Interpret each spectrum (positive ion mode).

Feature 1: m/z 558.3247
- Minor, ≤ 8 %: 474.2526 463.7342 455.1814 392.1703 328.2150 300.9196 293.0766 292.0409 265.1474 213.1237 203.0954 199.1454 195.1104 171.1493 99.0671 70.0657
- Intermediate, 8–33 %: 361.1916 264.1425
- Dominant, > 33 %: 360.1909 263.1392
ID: [M+H]+ of C29H43N5O6; probably CC(C)C(N)C(=O)NC(C(=O)N1CCCC1C(=O)N1CCCC1C(=O)NC(Cc1ccccc1)C(=O)O)C(C)C or a near isomer. Likely class: Polypeptides. Eluted at 2.7 min.
Candidates for C29H43N5O6 [M+H]+, with the chance of each: CC(C)C(N)C(=O)NC(C(=O)N1CCCC1C(=O)N1CCCC1C(=O)NC(Cc1ccccc1)C(=O)O)C(C)C 0.76; something else 0.24
Assigned peaks: 70.0657: C4H8N+; 171.1493: C9H19N2O+; 199.1454: C10H19N2O2+; 263.1392: C14H19N2O3+

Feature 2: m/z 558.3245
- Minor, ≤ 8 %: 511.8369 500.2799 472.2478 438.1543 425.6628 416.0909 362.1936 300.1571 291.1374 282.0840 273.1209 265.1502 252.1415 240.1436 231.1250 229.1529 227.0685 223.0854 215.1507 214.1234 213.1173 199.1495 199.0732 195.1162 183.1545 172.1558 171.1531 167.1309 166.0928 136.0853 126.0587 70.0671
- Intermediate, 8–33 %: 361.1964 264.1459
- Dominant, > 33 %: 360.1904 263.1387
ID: [M+H]+ of C29H43N5O6; probably CC(C)C(N)C(=O)NC(C(=O)N1CCCC1C(=O)N1CCCC1C(=O)NC(Cc1ccccc1)C(=O)O)C(C)C or a near isomer. Likely class: Polypeptides. Eluted at 2.8 min.
Candidates for C29H43N5O6 [M+H]+, with the chance of each: CC(C)C(N)C(=O)NC(C(=O)N1CCCC1C(=O)N1CCCC1C(=O)NC(Cc1ccccc1)C(=O)O)C(C)C 0.76; something else 0.24
Assigned peaks: 172.1558: C7H18N5+; 195.1162: C15H15+; 213.1173: C5H17N4O5+; 263.1387: C14H19N2O3+

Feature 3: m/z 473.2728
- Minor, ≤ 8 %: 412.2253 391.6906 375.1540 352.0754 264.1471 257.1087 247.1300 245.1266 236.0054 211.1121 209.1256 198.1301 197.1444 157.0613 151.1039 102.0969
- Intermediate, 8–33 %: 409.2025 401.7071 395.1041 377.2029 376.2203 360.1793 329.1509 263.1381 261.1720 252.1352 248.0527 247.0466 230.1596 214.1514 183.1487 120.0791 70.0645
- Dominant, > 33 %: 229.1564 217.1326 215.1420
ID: C25H37N4O5+; most likely C25H36N4O5 as [M+H]+. No structure assigned. Likely class: Polypeptides. This scan alone may not settle the call. Eluted at 2.8 min.
Candidates for C25H36N4O5 [M+H]+, with the chance of each: CCC(C)C(NC(=O)C1CCCN1C(=O)C(Cc1ccccc1)NC(=O)C1CCCN1)C(=O)O (in silico) 0.17; CC(C)CC(NC(=O)C1CCCN1C(=O)C(Cc1ccccc1)NC(=O)C1CCCN1)C(=O)O (in silico) 0.03; something else 0.80
Assigned peaks: 70.0645: C4H8N+; 120.0791: C8H10N+; 157.0613: C6H9N2O3+; 183.1487: C10H19N2O+; 198.1301: C14H16N+; 209.1256: C6H17N4O4+; 211.1121: C15H15O+; 215.1420: C15H19O+; 217.1326: C13H17N2O+; 247.0466: C10H7N4O4+; 248.0527: C12H10NO5+; 252.1352: C12H18N3O3+; 257.1087: C18H13N2+; 263.1381: C14H19N2O3+; 360.1793: C20H26NO5+ (loss of C5H11N3); 376.2203: C20H30N3O4+ (loss of C5H7NO); 377.2029: C20H29N2O5+ (loss of C5H8N2); 412.2253: C23H30N3O4+ (loss of C2H7NO)

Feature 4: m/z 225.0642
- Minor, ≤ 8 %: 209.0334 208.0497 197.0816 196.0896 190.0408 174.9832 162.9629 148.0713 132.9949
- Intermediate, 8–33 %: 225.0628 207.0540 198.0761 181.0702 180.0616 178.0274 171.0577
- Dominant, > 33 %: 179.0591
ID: Tentative composition C13H9N2O2+. This scan alone may not settle the call. Eluted at 2.8 min.
Candidates for C13H8N2O2 [M+H]+, with the chance of each: phenazine-1-carboxylic acid, O=C(O)c1cccc2nc3ccccc3nc12 0.21; something else 0.79
Assigned peaks: 179.0591: C12H7N2+ (loss of CH2O2); 207.0540: C13H7N2O+ (loss of H2O)

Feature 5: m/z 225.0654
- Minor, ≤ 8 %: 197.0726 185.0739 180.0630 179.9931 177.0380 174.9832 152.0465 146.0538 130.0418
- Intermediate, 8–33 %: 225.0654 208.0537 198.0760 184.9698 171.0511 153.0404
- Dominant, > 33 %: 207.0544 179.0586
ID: Likely phenazine-1-carboxylic acid, O=C(O)c1cccc2nc3ccccc3nc12 (C13H8N2O2, [M+H]+). This scan alone may not settle the call. Eluted at 3.0 min.
Candidates for C13H8N2O2 [M+H]+, with the chance of each: phenazine-1-carboxylic acid, O=C(O)c1cccc2nc3ccccc3nc12 0.77; something else 0.23
Assigned peaks: 179.0586: C12H7N2+ (loss of CH2O2); 197.0726: C12H9N2O+ (loss of CO); 207.0544: C13H7N2O+ (loss of H2O); 225.0654: C13H9N2O2+ (precursor)

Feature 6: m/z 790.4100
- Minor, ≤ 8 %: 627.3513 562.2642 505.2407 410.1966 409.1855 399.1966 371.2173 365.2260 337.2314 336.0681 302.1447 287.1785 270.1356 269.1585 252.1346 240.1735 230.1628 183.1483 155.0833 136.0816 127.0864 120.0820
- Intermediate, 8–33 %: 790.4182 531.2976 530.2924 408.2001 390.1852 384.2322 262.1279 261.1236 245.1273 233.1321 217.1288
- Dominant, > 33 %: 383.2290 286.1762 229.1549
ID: [M+H]+ of C41H55N7O9; probably CCC(C)C(NC(=O)C1CCCN1C(=O)CNC(=O)C1CCCN1C(=O)C(Cc1ccccc1)NC(=O)C1CCCN1C(=O)C(N)Cc1ccc(O)cc1)C(=O)O or a near isomer. Eluted at 3.0 min.
Candidates for C41H55N7O9 [M+H]+, with the chance of each: CCC(C)C(NC(=O)C1CCCN1C(=O)CNC(=O)C1CCCN1C(=O)C(Cc1ccccc1)NC(=O)C1CCCN1C(=O)C(N)Cc1ccc(O)cc1)C(=O)O 0.71; something else 0.29
Assigned peaks: 155.0833: C7H11N2O2+; 183.1483: C10H19N2O+; 217.1288: C8H17N4O3+; 229.1549: C11H21N2O3+; 233.1321: C18H17+; 261.1236: C14H17N2O3+; 790.4182: C41H56N7O9+ (precursor)

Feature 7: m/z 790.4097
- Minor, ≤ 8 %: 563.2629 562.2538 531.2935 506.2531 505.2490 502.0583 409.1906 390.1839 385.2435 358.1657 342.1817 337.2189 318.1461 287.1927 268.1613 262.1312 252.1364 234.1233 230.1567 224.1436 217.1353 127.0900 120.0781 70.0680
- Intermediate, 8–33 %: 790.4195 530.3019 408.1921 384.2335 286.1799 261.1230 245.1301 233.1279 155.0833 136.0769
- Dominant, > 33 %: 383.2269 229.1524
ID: [M+H]+ of C41H55N7O9; probably CCC(C)C(NC(=O)C1CCCN1C(=O)CNC(=O)C1CCCN1C(=O)C(Cc1ccccc1)NC(=O)C1CCCN1C(=O)C(N)Cc1ccc(O)cc1)C(=O)O or a near isomer. Eluted at 3.0 min.
Candidates for C41H55N7O9 [M+H]+, with the chance of each: CCC(C)C(NC(=O)C1CCCN1C(=O)CNC(=O)C1CCCN1C(=O)C(Cc1ccccc1)NC(=O)C1CCCN1C(=O)C(N)Cc1ccc(O)cc1)C(=O)O 0.71; something else 0.29
Assigned peaks: 136.0769: C8H10NO+; 155.0833: C7H11N2O2+; 217.1353: C13H17N2O+; 229.1524: C11H21N2O3+; 233.1279: C13H17N2O2+; 234.1233: C12H16N3O2+; 261.1230: C14H17N2O3+; 268.1613: C8H22N5O5+; 790.4195: C41H56N7O9+ (precursor)

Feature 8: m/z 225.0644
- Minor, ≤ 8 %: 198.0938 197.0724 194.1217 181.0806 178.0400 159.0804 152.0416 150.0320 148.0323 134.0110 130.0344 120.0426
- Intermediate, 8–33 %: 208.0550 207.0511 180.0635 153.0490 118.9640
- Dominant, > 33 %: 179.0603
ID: C13H9N2O2+; most likely C13H8N2O2 as [M+H]+. No structure assigned. This scan alone may not settle the call. Eluted at 3.2 min.
Candidates for C13H8N2O2 [M+H]+, with the chance of each: phenazine-1-carboxylic acid, O=C(O)c1cccc2nc3ccccc3nc12 0.34; something else 0.66
Assigned peaks: 120.0426: C7H6NO+ (loss of C6H3NO); 179.0603: C12H7N2+ (loss of CH2O2); 197.0724: C12H9N2O+ (loss of CO)

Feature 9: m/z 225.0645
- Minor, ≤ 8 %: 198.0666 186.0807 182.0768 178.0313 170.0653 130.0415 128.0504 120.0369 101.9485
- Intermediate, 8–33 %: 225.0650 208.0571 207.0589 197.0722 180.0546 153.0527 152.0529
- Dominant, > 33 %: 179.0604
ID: Tentative composition C13H9N2O2+. This scan alone may not settle the call. Eluted at 3.3 min.
Candidates for C13H8N2O2 [M+H]+, with the chance of each: phenazine-1-carboxylic acid, O=C(O)c1cccc2nc3ccccc3nc12 0.47; something else 0.53
Assigned peaks: 128.0504: C9H6N+ (loss of C4H3NO2); 179.0604: C12H7N2+ (loss of CH2O2); 197.0722: C12H9N2O+ (loss of CO); 225.0650: C13H9N2O2+ (precursor)

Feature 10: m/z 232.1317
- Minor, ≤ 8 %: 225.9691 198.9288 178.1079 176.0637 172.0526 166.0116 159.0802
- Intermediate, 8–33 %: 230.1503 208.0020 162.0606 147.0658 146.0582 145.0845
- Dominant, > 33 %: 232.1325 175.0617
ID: The ion is C14H18NO2+. This scan alone may not settle the call. Eluted at 3.6 min.

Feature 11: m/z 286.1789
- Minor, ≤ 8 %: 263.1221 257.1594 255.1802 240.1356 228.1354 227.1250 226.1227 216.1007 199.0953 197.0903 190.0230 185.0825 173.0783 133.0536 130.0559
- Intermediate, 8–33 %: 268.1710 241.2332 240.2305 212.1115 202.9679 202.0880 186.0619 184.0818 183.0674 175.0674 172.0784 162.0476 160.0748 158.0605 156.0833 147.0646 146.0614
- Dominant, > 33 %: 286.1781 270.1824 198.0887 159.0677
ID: C18H24NO2+; most likely C18H23NO2 as [M+H]+. No structure assigned. Eluted at 3.7 min.

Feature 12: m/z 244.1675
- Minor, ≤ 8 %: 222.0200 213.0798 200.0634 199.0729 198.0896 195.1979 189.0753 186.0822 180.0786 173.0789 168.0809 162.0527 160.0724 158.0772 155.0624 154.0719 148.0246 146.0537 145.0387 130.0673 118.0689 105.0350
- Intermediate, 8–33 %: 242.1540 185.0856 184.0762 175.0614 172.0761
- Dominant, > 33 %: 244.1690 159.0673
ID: Likely HHQ, CCCCCCCc1cc(=O)c2ccccc2[nH]1 (C16H21NO, [M+H]+). Likely class: Quinolines and derivatives. Eluted at 3.8 min.
Candidates for C16H21NO [M+H]+, with the chance of each: HHQ, CCCCCCCc1cc(=O)c2ccccc2[nH]1 0.84; something else 0.16
Assigned peaks: 172.0761: C11H10NO+ (*CCc1cc(=O)c2ccccc2[nH]1); 244.1690: C16H22NO+ (precursor)

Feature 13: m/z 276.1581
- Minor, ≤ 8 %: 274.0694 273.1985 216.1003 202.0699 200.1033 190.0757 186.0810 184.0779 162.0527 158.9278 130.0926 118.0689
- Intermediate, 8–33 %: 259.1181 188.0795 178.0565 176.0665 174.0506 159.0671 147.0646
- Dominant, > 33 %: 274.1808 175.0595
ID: Tentative composition C16H22NO3+. Much of the strong signal is not assigned to this ion. Eluted at 3.9 min.

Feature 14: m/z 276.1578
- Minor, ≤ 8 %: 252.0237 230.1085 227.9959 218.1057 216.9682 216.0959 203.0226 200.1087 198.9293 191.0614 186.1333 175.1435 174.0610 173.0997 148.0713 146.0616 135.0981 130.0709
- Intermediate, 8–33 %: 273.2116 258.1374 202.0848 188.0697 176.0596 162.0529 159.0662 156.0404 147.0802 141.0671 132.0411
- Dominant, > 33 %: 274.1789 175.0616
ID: Tentative composition C16H22NO3+. Likely class: Quinolines and derivatives. Eluted at 3.9 min.
Assigned peaks: 146.0616: C9H8NO+ (loss of C7H14O2); 147.0802: C10H11O+ (loss of C6H11NO2); 188.0697: C11H10NO2+ (loss of C5H12O); 200.1087: C13H14NO+ (loss of C3H8O2); 202.0848: C12H12NO2+ (loss of C4H10O)

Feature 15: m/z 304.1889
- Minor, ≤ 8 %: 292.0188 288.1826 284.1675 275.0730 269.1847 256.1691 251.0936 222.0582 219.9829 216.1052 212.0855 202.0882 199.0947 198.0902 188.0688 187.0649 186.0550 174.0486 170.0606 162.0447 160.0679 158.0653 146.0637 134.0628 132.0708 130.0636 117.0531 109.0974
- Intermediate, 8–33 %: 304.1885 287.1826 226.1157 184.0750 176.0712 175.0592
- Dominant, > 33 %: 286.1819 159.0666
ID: Tentative composition C18H26NO3+. This scan alone may not settle the call. Eluted at 4.0 min.
Assigned peaks: 130.0636: C9H8N+ (loss of C9H18O3); 176.0712: C10H10NO2+ (loss of C8H16O); 188.0688: C11H10NO2+ (loss of C7H16O); 286.1819: C18H24NO2+ (loss of H2O); 304.1885: C18H26NO3+ (precursor)

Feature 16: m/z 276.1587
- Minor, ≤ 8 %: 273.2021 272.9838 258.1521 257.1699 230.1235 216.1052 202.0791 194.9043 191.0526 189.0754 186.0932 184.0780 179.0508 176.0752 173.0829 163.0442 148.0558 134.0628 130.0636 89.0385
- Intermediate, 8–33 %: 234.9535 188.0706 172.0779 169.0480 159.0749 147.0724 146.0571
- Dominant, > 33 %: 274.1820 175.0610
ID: C16H22NO3+; most likely C16H21NO3 as [M+H]+. No structure assigned. Eluted at 4.0 min.

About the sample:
Organism: Pseudomonas aeruginosa
MS platform: microTOF LC
Study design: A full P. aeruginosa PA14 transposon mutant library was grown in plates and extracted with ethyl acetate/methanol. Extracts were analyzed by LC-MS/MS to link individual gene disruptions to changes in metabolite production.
Extract: ethyl acetate/methanol
Strain: PA14
Genotype: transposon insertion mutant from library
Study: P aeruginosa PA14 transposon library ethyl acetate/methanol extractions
Tags: proteomics
Accession: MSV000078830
